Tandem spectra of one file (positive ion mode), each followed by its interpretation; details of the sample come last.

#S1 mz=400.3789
400.380 = 0.08 C24H50NO3+ (precursor)
312.297 = 0.20
311.294 = 1.00 C20H39O2+ loss of C4H11NO
ID: Tentatively 2-hydroxyethyl-dimethyl-(2-octadecanoyloxyethyl)azanium, CCCCCCCCCCCCCCCCCC(=O)OCC[N+](C)(C)CCO or a related isomer (C24H50NO3, [M]+). Elutes at 8.4 min.
Candidates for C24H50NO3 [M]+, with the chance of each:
59% 2-hydroxyethyl-dimethyl-(2-octadecanoyloxyethyl)azanium, CCCCCCCCCCCCCCCCCC(=O)OCC[N+](C)(C)CCO
41% not listed

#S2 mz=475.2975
473.347 = 0.05
473.317 = 0.05
364.177 = 0.09
363.174 = 0.69 C20H28O4P+ loss of C8H16
308.115 = 0.14
307.111 = 0.72 C16H20O4P+ loss of C12H24
252.050 = 0.14
251.047 = 1.00
125.061 = 0.03
ID: Likely formula C28H43O4P ([M+H]+, ion C28H44O4P+). Class: Organic phosphoric acids and derivatives. Elutes at 8.5 min.
Candidates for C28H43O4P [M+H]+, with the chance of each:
30% bis(2,4-ditert-butylphenyl) hydrogen phosphate, CC(C)(C)c1ccc(OP(=O)(O)Oc2ccc(C(C)(C)C)cc2C(C)(C)C)c(C(C)(C)C)c1
7% bis(2,6-ditert-butylphenyl) hydrogen phosphate, CC(C)(C)c1cccc(C(C)(C)C)c1OP(=O)(O)Oc1c(C(C)(C)C)cccc1C(C)(C)C
4% CC(C)(C)CC(C)(C)c1ccc(OP(=O)(O)Oc2ccc(C(C)(C)CC(C)(C)C)cc2)cc1
3% bis(3,5-ditert-butylphenyl) hydrogen phosphate, CC(C)(C)c1cc(OP(=O)(O)Oc2cc(C(C)(C)C)cc(C(C)(C)C)c2)cc(C(C)(C)C)c1
56% not listed

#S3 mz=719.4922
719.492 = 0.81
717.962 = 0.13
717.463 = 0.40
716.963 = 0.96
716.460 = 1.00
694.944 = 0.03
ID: Ion formula probably C36H72NaO12+. Much of the strong signal is not assigned to this ion. Elutes at 8.9 min.

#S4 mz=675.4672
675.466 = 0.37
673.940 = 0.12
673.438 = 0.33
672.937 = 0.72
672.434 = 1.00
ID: Ion formula probably C34H68NaO11+. Much of the strong signal is not assigned to this ion. Elutes at 8.9 min.

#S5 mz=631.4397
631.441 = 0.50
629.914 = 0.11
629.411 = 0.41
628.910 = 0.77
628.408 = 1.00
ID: Ion formula probably C32H64NaO10+. Much of the strong signal is not assigned to this ion. Elutes at 8.9 min.

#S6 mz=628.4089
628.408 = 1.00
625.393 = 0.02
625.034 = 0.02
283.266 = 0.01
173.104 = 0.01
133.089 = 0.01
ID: Ion formula probably C30H62NO10S+. A better scan would help confirm this. Elutes at 8.9 min.

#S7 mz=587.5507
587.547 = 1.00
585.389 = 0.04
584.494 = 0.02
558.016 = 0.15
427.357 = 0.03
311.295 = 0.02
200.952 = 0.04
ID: Ion formula C36H72N2NaO2+; adduct and structure open. Another ion of the same compound would help confirm this. Elutes at 9.1 min.

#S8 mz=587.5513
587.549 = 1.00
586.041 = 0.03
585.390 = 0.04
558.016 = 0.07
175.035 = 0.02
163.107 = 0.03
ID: Ion formula C36H72N2NaO2+; adduct and structure open. Another ion of the same compound would help confirm this. Elutes at 9.1 min.

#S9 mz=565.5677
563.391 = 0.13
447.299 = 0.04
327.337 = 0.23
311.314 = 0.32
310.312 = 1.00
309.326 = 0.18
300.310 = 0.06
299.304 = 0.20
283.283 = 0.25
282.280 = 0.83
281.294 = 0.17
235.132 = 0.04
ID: Ion formula C36H73N2O2+; adduct and structure open. Elutes at 9.3 min.

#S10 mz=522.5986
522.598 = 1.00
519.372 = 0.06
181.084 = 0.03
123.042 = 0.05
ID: Ion formula C36H76N+; adduct and structure open. A better scan would help confirm this. Elutes at 9.3 min.

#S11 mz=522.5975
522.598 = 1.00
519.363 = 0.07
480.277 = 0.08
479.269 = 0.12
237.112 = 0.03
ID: Ion formula probably C36H76N+. A better scan would help confirm this. Elutes at 9.4 min.

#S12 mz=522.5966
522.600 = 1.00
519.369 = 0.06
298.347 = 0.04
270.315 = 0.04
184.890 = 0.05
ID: Ion formula C36H76N+; adduct and structure open. Elutes at 9.5 min.

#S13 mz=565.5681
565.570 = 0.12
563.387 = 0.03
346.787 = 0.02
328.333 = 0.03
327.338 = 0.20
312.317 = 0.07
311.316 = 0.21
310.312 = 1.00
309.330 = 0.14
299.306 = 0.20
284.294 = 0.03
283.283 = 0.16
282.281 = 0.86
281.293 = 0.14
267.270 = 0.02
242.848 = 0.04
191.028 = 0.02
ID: Ion formula probably C36H73N2O2+. The call may need more than this one scan. Elutes at 9.7 min.

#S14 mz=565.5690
565.564 = 0.06 C36H73N2O2+ (precursor)
563.423 = 0.03
563.359 = 0.04
328.341 = 0.06
327.338 = 0.22 C20H43N2O+
311.314 = 0.16
310.311 = 1.00 C20H40NO+
309.328 = 0.15
300.305 = 0.05
299.305 = 0.14 C18H39N2O+
284.815 = 0.02
284.294 = 0.03
283.283 = 0.21
282.282 = 0.76
281.296 = 0.20 C18H37N2+
242.844 = 0.02
184.889 = 0.03
ID: Ion formula probably C36H73N2O2+. The call may need more than this one scan. Elutes at 9.8 min.
Candidates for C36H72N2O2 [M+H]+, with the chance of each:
8% N-[2-(hexadecanoylamino)ethyl]octadecanamide, CCCCCCCCCCCCCCCCCC(=O)NCCNC(=O)CCCCCCCCCCCCCCC
4% CCCCCCCCCCCCCCCC(=O)NCCN(CC)C(=O)CCCCCCCCCCCCCCC (in silico)
88% not listed

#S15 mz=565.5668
565.572 = 0.07
563.386 = 0.05
328.340 = 0.08
327.337 = 0.32 C20H43N2O+
312.322 = 0.05
311.310 = 0.21
310.312 = 0.95 C20H40NO+
309.331 = 0.17
300.312 = 0.04
299.306 = 0.20 C18H39N2O+
284.289 = 0.04
283.284 = 0.21
282.278 = 1.00 C18H36NO+
281.298 = 0.19
184.889 = 0.09
ID: Tentatively N-[2-(hexadecanoylamino)ethyl]octadecanamide, CCCCCCCCCCCCCCCCCC(=O)NCCNC(=O)CCCCCCCCCCCCCCC or a related isomer (C36H72N2O2, [M+H]+). Elutes at 9.8 min.
Candidates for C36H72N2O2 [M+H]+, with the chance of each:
43% N-[2-(hexadecanoylamino)ethyl]octadecanamide, CCCCCCCCCCCCCCCCCC(=O)NCCNC(=O)CCCCCCCCCCCCCCC
57% not listed

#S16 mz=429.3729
429.375 = 1.00 C29H49O2+ (precursor)
427.340 = 0.06
426.370 = 0.06
412.366 = 0.08
411.362 = 0.30 C29H47O+ loss of H2O
393.353 = 0.10 C29H45+ loss of 2 H2O
331.303 = 0.06
253.195 = 0.10
229.158 = 0.06 C16H21O+
201.162 = 0.05 C15H21+
184.888 = 0.14
175.112 = 0.12 C12H15O+
173.133 = 0.06
163.112 = 0.11 C11H15O+
161.095 = 0.06 C11H13O+
159.116 = 0.10 C12H15+
157.105 = 0.07
149.132 = 0.08 C11H17+
121.100 = 0.07 C9H13+
109.102 = 0.08 C8H13+
95.086 = 0.22 C7H11+
81.071 = 0.06 C6H9+
ID: Likely formula C29H48O2 ([M+H]+, ion C29H49O2+). Elutes at 10.0 min.
Candidates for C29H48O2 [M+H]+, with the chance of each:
41% 6alpha-hydroxystigmast-4-en-3-one, CCC(CCC(C)C1CCC2C3CC(O)C4=CC(=O)CCC4(C)C3CCC12C)C(C)C
25% CCC(CCC(C)C1CCC2C3C(=O)C=C4CC(O)CCC4(C)C3CCC12C)C(C)C
34% not listed

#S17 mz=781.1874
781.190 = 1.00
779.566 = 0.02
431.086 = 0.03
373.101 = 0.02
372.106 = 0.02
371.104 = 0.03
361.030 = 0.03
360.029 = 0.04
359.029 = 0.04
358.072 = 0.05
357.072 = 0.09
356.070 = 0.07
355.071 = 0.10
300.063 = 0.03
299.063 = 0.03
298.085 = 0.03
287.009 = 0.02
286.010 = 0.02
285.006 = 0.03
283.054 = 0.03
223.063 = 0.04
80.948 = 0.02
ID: Reads as siloxane background ion. Elutes at 10.6 min.

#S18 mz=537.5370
537.540 = 0.03
535.334 = 0.02
300.310 = 0.06
299.306 = 0.22 C18H39N2O+
284.288 = 0.03
283.284 = 0.16
282.280 = 1.00 C18H36NO+
281.297 = 0.17
254.250 = 0.02
ID: Tentatively N-[2-(hexadecanoylamino)ethyl]hexadecanamide, CCCCCCCCCCCCCCCC(=O)NCCNC(=O)CCCCCCCCCCCCCCC or a related isomer (C34H68N2O2, [M+H]+). Elutes at 12.0 min.
Candidates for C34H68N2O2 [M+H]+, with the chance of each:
55% N-[2-(hexadecanoylamino)ethyl]hexadecanamide, CCCCCCCCCCCCCCCC(=O)NCCNC(=O)CCCCCCCCCCCCCCC
45% not listed

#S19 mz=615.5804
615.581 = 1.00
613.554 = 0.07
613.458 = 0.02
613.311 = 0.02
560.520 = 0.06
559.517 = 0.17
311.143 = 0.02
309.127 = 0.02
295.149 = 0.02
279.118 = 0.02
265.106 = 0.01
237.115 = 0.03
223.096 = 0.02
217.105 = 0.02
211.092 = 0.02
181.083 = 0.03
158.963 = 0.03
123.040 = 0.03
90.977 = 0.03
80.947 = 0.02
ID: Ion formula probably C38H76N2NaO2+. Another ion of the same compound would help confirm this. Elutes at 12.0 min.

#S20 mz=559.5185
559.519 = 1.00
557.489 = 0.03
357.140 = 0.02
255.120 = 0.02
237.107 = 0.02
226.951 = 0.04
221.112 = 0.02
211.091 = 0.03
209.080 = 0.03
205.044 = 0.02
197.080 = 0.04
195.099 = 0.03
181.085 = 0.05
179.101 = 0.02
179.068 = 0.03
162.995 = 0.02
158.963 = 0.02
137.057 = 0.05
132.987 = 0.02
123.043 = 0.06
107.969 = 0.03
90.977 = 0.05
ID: Ion formula C34H68N2NaO2+; adduct and structure open. Another ion of the same compound would help confirm this. Elutes at 12.4 min.

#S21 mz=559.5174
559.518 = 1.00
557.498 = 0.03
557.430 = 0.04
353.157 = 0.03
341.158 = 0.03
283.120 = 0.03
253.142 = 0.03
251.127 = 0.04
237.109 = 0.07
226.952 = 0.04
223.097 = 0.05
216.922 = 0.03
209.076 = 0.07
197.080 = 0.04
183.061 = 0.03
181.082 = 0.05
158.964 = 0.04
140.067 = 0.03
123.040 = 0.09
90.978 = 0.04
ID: Ion formula C34H68N2NaO2+; adduct and structure open. Another ion of the same compound would help confirm this. Elutes at 12.5 min.

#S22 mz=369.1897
367.246 = 0.39
295.154 = 0.39 C16H23O5+ loss of C3H6O2
255.123 = 0.86 C13H19O5+ loss of C6H10O2
238.116 = 0.39
237.111 = 0.91 C13H17O4+ loss of C6H12O3
209.080 = 1.00 C11H13O4+ loss of C8H16O3
183.064 = 0.69 C9H11O4+ loss of C10H18O3
181.083 = 0.56
179.113 = 0.43
179.066 = 0.42
162.996 = 0.79
125.024 = 0.36 C6H5O3+
123.042 = 0.69
ID: Ion formula probably C19H29O7+. The call may need more than this one scan. Elutes at 12.8 min.

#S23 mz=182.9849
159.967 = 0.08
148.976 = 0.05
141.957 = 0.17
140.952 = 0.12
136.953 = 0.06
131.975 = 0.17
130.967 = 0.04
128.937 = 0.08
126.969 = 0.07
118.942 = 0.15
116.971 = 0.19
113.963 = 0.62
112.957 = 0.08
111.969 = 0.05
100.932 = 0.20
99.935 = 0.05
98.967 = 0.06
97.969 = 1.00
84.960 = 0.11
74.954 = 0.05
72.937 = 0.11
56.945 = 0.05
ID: Reads as inorganic or metal-containing ion. Elutes at 13.4 min.

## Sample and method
Organism or sample type: Homo sapiens
Mass spectrometer: maXis
Preparation in this study: C18 reversed-phase UPLC coupled to a Bruker Daltonics maXis Impact QTOF mass spectrometer for untargeted metabolomics.
Method: C18 RP-UPLC, Bruker maXis Impact
Data set: ONR Fecal match - ONR Plasma match
